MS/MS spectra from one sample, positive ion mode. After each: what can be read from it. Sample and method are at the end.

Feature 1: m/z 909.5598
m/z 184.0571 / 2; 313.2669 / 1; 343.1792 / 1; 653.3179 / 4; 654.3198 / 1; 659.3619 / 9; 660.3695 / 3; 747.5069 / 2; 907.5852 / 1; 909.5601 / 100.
Mass differences fit C6H10O5 to 747.5069. RT 533 s.

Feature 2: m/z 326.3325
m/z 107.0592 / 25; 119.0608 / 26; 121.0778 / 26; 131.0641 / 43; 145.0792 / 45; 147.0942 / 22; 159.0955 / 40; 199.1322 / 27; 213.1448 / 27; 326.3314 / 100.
Low-mass fragments fit 119.0608 C7H7N2+. RT 378 s.

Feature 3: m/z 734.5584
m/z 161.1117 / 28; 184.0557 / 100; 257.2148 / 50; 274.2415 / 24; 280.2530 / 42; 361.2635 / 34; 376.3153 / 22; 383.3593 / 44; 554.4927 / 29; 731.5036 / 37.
Mass differences fit C6H12O6 to 554.4927. RT 562 s.

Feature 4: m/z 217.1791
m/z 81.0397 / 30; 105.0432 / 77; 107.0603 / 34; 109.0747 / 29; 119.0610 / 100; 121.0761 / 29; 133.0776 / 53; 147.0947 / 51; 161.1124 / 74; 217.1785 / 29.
Not annotated. RT 445 s.

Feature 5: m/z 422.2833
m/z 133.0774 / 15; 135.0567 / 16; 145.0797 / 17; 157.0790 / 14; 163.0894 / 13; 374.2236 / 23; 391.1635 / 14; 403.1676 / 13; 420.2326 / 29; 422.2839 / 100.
No confident match or formula. RT 29 s.

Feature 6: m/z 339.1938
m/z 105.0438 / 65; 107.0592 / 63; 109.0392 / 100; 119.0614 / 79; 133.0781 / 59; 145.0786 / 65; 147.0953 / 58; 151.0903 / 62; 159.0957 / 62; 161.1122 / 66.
Low-mass fragments fit 109.0392 C5H5N2O+. RT 351 s.

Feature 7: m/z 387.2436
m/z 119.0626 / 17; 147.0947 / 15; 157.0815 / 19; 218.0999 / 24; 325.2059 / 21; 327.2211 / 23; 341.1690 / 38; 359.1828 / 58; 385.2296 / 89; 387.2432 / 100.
Mass differences fit C2H4O2 to 327.2211. RT 362 s.

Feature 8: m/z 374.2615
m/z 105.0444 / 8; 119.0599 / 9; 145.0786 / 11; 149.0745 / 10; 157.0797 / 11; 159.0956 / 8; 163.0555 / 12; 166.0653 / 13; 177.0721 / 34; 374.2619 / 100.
Low-mass fragments fit 119.0599 C7H7N2+, 105.0444 C6H5N2+. RT 126 s.

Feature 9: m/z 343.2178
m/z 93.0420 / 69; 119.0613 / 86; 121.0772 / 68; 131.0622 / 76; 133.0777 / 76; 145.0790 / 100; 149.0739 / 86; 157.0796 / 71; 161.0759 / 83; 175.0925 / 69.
Unassigned. RT 441 s.

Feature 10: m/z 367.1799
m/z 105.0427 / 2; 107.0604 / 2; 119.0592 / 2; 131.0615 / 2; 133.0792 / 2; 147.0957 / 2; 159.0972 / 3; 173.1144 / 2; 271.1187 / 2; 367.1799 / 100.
Low-mass fragments fit 107.0604 C6H7N2+. RT 327 s.

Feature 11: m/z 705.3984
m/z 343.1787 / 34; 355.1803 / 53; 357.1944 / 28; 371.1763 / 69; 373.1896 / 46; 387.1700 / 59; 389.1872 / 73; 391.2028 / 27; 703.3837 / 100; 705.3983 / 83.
No confident match or formula. RT 362 s.

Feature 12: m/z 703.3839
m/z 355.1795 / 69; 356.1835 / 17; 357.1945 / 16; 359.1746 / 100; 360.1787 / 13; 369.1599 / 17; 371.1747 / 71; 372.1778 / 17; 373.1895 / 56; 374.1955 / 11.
Candidate ion formulas, none certain: C34H59N2O11S+ (score 0.15, explains 100%). RT 176 s.

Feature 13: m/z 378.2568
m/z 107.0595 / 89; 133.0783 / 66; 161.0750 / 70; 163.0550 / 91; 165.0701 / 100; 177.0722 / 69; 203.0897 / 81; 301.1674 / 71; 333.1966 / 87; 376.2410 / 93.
Low-mass fragments fit 165.0701 C13H9+. RT 197 s.

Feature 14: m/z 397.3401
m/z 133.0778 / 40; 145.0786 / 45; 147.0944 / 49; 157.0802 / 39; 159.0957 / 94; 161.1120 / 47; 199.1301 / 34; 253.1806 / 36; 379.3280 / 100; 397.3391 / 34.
Mass differences fit H2O to 379.3280. RT 331 s.

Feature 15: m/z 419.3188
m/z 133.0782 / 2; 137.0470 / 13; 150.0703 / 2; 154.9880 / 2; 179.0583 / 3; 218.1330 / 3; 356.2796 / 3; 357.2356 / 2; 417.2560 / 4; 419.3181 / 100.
Unknown. RT 394 s.

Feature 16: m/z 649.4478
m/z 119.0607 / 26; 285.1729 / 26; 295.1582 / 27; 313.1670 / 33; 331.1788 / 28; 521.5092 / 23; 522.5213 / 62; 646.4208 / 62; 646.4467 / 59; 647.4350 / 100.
Low-mass fragments fit 119.0607 C7H7N2+. RT 529 s.

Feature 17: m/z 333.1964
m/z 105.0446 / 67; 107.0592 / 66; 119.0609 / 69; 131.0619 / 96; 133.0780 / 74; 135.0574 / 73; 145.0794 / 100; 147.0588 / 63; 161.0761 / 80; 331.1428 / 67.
Low-mass fragments fit 119.0609 C7H7N2+, 105.0446 C6H5N2+. RT 109 s.

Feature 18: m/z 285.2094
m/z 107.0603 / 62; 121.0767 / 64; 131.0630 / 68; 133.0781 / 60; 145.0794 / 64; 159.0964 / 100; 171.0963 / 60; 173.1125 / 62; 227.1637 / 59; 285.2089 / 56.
No annotation. RT 550 s.

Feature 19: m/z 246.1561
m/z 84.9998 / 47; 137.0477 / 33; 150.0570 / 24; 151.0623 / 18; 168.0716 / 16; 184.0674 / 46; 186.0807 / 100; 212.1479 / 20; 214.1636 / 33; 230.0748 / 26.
No annotation. RT 21 s.

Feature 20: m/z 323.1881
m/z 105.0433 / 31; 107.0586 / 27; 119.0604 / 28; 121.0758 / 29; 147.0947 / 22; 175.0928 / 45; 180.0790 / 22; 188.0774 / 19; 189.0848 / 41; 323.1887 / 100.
Low-mass fragments fit 119.0604 C7H7N2+. RT 405 s.

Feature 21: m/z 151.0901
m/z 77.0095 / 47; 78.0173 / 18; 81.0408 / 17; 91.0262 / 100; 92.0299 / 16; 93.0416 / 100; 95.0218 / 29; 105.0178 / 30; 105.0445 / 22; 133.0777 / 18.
Not annotated. RT 339 s.

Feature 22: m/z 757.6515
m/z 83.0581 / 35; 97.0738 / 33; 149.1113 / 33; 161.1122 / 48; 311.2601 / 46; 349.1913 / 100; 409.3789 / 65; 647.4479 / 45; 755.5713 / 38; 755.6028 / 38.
No annotation. RT 723 s.

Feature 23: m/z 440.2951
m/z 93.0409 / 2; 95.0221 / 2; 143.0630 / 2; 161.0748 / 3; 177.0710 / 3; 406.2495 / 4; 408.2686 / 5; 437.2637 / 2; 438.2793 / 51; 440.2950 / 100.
Candidate ion formulas, none certain: C23H42N3O3S+ (score 0.42, explains 43%). RT 21 s.

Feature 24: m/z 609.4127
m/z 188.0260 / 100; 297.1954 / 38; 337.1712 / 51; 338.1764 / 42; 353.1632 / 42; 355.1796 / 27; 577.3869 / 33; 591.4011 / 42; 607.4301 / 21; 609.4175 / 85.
Mass differences fit H2O to 591.4011, CH4O to 577.3869. RT 585 s.

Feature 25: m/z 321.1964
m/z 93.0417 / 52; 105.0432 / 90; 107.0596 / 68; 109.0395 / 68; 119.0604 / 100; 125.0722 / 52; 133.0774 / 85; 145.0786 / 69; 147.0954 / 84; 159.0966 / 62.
Low-mass fragments fit 119.0604 C7H7N2+, 109.0395 C5H5N2O+. RT 211 s.

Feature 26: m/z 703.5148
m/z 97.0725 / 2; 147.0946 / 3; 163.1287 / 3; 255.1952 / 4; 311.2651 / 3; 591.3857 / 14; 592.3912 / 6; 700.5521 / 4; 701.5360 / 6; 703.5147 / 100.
No confident match or formula. RT 653 s.

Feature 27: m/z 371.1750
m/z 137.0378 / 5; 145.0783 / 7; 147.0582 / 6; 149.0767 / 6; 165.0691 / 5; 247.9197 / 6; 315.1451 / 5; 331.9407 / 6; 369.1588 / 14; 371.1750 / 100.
Not annotated. RT 63 s.

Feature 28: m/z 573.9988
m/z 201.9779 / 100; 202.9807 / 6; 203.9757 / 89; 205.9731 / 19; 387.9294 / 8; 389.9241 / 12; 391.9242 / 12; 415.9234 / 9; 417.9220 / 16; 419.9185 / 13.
Likely inorganic or metal-containing ion. (p = 0.80). RT 401 s.

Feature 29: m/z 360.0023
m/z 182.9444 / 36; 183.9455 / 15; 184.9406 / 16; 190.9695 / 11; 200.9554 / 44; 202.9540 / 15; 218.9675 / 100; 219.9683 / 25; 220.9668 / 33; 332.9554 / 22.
Likely inorganic or metal-containing ion. (p = 0.80). RT 13 s.

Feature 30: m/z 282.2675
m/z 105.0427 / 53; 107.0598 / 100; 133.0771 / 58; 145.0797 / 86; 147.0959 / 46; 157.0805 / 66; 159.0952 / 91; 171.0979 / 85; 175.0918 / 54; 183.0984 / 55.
Not annotated. RT 431 s.

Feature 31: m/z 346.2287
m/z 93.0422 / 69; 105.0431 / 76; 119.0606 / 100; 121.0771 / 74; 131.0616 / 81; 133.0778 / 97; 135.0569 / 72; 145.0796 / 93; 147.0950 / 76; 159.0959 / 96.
Low-mass fragments fit 119.0606 C7H7N2+. RT 187 s.

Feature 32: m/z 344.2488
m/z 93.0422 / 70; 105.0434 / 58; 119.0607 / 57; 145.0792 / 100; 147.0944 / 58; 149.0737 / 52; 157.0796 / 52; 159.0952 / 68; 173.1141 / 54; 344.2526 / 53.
Low-mass fragments fit 119.0607 C7H7N2+. RT 360 s.

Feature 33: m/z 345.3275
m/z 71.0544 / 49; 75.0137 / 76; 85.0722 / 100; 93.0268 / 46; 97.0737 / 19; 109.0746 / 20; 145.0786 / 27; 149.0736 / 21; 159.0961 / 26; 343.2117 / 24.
Unassigned. RT 450 s.

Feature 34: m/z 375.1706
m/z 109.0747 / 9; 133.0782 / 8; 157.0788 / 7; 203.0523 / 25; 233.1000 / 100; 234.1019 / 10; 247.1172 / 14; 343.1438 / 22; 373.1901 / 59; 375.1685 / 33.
Mass differences fit CH4O to 343.1438. RT 91 s.

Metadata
Species: Sarcophyton glaucum
MS platform: maXis
Study design: Extracts of soft corals collected around an island in Indonesia were profiled by LC-MS/MS for molecular networking of diterpenoids such as cembranes. Samples are individual coral colonies plus reference samples, with no experimental intervention.
Material: soft coral, dried
Extract: dichloromethane-methanol (1:1)
Setting: marine, 5-30 m depth
Method: C18 reverse phase, ESI positive, maXis
Dataset: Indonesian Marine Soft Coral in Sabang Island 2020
